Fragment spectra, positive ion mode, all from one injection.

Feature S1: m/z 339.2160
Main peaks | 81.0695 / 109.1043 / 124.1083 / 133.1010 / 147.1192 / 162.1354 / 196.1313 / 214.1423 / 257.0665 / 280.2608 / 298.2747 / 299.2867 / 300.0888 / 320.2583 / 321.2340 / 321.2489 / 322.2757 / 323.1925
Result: By mass alone: 133.1010 C10H13+, 81.0695 C6H9+. No confident formula. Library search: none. Observed at 337 s.

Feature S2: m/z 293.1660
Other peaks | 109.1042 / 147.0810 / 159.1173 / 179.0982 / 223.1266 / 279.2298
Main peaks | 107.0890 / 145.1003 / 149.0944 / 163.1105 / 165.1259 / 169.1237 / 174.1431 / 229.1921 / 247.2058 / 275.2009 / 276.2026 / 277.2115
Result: By mass alone: 159.1173 C12H15+. No confident formula. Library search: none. Observed at 339 s.

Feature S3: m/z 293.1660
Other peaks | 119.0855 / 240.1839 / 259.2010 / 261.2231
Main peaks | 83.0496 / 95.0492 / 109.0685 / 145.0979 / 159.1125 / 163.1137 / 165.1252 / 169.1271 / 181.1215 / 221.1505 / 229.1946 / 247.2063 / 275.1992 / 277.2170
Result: By mass alone: 145.0979 C6H13N2O2+, 119.0855 C9H11+, 95.0492 C6H7O+, 83.0496 C5H7O+. No confident formula. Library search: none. Observed at 340 s.

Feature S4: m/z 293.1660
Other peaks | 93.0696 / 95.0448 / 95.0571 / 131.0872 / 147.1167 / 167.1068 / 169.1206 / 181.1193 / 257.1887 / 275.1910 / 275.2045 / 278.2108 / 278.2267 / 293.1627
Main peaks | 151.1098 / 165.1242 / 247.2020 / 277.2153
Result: By mass alone: 165.1242 C6H17N2O3+, 147.1167 C11H15+, 93.0696 C7H9+. No confident formula. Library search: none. Observed at 340 s.

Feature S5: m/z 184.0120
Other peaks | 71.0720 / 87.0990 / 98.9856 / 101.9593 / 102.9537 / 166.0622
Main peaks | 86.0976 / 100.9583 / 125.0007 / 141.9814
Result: Likely inorganic or metal-containing ion. A better scan would help confirm this. Confidence 0.75. Observed at 341 s.

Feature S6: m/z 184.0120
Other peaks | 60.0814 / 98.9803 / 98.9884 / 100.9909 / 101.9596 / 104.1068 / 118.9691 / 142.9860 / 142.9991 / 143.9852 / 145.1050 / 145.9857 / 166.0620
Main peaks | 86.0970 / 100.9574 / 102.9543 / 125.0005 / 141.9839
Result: Likely inorganic or metal-containing ion. Confidence 0.80. Observed at 341 s.

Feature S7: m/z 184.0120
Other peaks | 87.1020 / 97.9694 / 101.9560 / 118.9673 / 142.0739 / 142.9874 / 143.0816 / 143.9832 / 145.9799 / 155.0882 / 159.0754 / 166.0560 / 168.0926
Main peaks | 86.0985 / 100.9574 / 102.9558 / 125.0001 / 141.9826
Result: Likely inorganic or metal-containing ion. Confidence 0.80. Observed at 342 s.

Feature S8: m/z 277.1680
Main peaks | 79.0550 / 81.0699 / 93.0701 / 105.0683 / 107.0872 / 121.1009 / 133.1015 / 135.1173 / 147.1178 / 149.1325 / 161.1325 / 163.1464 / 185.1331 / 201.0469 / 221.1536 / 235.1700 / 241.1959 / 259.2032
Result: By mass alone: 161.1325 C12H17+, 149.1325 C11H17+, 147.1178 C11H15+, 135.1173 C10H15+, 133.1015 C10H13+, 121.1009 C9H13+, 93.0701 C7H9+, 81.0699 C6H9+, 79.0550 C6H7+. No confident formula. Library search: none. Observed at 343 s.

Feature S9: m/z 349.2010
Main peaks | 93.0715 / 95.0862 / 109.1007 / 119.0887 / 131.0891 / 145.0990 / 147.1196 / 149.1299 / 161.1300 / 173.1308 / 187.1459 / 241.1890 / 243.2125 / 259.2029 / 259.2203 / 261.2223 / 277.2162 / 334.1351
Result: Composition C20H29O5+; not identified further. Observed at 344 s.

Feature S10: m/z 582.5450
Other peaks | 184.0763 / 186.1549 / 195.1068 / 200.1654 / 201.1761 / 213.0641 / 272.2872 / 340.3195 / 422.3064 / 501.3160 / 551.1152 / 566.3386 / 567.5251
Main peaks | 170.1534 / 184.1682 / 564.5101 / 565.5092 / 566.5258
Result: Ranked ion formulas (unconfirmed): C36H72NO4+ (score 0.17, explains 41%). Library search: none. Observed at 344 s.

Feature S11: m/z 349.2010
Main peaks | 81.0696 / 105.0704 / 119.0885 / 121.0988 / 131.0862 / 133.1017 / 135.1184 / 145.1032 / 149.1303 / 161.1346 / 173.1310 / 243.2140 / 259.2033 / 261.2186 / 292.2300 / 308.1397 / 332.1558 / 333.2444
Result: Best ion formula, uncertain: C20H29O5+. Observed at 345 s.

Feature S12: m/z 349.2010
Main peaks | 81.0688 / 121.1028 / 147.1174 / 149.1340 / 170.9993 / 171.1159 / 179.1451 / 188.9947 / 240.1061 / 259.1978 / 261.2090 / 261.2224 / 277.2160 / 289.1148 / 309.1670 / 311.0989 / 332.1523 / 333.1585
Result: Best ion formula, uncertain: C20H29O5+. Observed at 346 s.

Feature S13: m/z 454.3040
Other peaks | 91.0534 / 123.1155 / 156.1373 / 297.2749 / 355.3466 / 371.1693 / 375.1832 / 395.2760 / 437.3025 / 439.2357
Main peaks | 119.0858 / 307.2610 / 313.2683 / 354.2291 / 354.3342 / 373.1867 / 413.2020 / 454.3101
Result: By mass alone: 119.0858 C9H11+. No confident formula. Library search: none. Observed at 347 s.

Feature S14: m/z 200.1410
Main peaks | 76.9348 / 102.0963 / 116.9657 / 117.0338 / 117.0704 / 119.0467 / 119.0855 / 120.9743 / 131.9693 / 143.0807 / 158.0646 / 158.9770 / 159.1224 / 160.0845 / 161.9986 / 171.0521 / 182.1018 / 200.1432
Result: By mass alone: 119.0855 C9H11+. No confident formula. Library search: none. Observed at 347 s.

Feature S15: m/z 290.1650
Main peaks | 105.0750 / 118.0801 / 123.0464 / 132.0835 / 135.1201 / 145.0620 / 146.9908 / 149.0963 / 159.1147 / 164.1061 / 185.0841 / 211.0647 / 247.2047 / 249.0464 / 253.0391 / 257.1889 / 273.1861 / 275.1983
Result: No confident formula. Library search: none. Observed at 348 s.

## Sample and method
Species: Lecanicillium psalliotae
Mass spectrometer: Xevo TQ MS
Medium: oats
Strain: H35
Project: L psaliote H35 pure compared on three substrates
Accession: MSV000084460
